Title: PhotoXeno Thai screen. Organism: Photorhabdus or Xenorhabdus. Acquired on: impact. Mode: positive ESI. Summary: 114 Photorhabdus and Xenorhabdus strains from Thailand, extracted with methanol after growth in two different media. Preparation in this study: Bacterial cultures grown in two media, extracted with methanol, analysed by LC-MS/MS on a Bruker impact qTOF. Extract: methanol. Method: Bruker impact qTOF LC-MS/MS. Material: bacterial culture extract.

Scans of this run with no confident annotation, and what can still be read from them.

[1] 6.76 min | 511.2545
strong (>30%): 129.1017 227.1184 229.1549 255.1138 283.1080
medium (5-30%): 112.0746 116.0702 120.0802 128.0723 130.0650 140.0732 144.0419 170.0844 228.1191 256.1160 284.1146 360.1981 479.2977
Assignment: Likely formula C27H34N4O6 ([M+H]+, ion C27H35N4O6+). A better scan would help confirm this. Estimated probability 0.81.
Assigned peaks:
  283.1080: C16H15N2O3+
  227.1184: C14H15N2O+
  130.0650: C9H8N+
  116.0702: C5H10NO2+
  112.0746: C6H10NO+

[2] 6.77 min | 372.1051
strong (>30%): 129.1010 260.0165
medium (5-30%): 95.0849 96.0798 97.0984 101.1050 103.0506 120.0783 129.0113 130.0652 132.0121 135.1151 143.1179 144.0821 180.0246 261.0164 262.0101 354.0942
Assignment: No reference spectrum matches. Formula candidates: C11H22N3O9S+ 0.33. By mass alone: 101.1050 C5H13N2+.

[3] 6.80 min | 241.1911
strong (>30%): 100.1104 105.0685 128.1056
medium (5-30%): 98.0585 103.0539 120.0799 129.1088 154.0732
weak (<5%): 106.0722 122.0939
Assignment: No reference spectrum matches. Formula candidates: C13H25N2O2+ 0.26. By mass alone: 100.1104 C6H14N+.
